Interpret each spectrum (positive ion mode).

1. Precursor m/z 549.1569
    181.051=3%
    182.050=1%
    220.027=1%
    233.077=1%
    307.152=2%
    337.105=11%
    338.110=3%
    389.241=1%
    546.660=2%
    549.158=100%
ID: Likely formula C24H30O13 ([M+Na]+, ion C24H30NaO13+). Another ion of the same compound would help confirm this. RT = 2.8 min.
Peak formulas, by exact mass: 233.077: C11H14NaO4+; 337.105: C18H18NaO5+; 549.158: C24H30NaO13+ (precursor)

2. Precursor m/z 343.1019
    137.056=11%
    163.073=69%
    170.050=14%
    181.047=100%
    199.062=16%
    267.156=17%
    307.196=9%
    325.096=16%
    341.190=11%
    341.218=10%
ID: Ion formula probably C15H19O9+. A better scan would help confirm this. Some main peaks are unassigned, so the spectrum may be mixed. RT = 2.9 min

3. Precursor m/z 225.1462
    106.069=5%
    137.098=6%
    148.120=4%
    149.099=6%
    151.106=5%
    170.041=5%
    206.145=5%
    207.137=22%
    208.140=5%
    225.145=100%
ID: Ion formula C13H21O3+; adduct and structure open. A better scan would help confirm this. RT = 2.9 min

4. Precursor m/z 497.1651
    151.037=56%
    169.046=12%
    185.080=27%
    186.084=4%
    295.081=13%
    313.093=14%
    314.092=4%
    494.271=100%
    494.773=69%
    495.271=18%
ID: Ion formula probably C23H29O12+. Some main peaks are unassigned, so the spectrum may be mixed. RT = 2.9 min

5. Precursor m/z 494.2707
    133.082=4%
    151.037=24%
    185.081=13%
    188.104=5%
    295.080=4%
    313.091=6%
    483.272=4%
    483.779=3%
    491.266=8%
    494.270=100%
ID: Ion formula probably C26H40NO8+. Another ion of the same compound would help confirm this. RT = 2.9 min.
Peak formulas, by exact mass: 151.037: C8H7O3+; 185.081: C9H13O4+; 295.080: C14H15O7+; 313.091: C14H17O8+; 494.270: C26H40NO8+ (precursor)

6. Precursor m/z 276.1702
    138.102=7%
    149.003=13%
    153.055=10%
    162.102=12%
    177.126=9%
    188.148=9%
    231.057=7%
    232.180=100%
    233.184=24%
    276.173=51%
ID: Mass differences fit CO2 to 232.180. Tentative formulas, best first: C15H22N3O2+ 0.14. RT = 2.9 min

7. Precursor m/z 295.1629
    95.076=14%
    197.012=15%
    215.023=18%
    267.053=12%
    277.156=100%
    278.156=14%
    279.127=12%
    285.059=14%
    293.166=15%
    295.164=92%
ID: Ion formula probably C15H23N2O4+. A better scan would help confirm this. RT = 2.9 min

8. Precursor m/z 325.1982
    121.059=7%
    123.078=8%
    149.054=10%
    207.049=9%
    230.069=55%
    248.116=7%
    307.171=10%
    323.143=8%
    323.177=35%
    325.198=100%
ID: Ion formula probably C16H30NaO5+. A better scan would help confirm this. RT = 2.9 min

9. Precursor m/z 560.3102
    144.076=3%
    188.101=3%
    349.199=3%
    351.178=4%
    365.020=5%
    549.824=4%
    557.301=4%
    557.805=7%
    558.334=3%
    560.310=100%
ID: Ion formula probably C27H46NO11+. A better scan would help confirm this. RT = 2.9 min

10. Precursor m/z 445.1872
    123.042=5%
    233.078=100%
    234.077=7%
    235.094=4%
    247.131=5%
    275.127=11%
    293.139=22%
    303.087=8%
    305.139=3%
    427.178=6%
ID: Tentative formulas, best first: C25H25N4O4+ 0.29; C23H30N2O5P+ 0.19. RT = 3.0 min

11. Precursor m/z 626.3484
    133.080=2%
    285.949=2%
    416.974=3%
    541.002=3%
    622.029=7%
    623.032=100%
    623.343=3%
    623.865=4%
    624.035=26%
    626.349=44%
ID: Ion formula probably C32H52NO11+. A better scan would help confirm this. Some main peaks are unassigned, so the spectrum may be mixed. RT = 3.0 min

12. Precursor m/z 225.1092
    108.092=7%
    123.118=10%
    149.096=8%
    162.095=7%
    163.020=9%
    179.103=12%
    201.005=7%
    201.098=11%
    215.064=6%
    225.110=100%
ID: Ion formula probably C10H18NaO4+. Another ion of the same compound would help confirm this. RT = 3.0 min

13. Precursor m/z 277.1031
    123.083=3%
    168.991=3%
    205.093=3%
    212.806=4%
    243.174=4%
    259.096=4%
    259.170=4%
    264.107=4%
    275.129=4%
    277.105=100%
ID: Ion formula C13H18NaO5+; adduct and structure open. Another ion of the same compound would help confirm this. RT = 3.0 min

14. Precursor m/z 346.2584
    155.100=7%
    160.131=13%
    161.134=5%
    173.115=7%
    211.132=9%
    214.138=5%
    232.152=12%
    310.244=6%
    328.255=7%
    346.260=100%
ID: Ion formula C18H36NO5+; adduct and structure open. A better scan would help confirm this. RT = 3.0 min

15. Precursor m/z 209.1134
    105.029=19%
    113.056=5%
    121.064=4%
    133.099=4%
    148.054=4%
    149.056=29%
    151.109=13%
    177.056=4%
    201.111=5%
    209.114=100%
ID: Ion formula probably C10H18NaO3+. A better scan would help confirm this. RT = 3.1 min

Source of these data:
Sample origin: Homo sapiens
Instrument: maXis
Study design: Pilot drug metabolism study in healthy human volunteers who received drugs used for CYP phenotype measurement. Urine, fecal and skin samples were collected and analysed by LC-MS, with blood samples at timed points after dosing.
Material: skin
Clinical group: healthy
Project: DrugMetabolism
MassIVE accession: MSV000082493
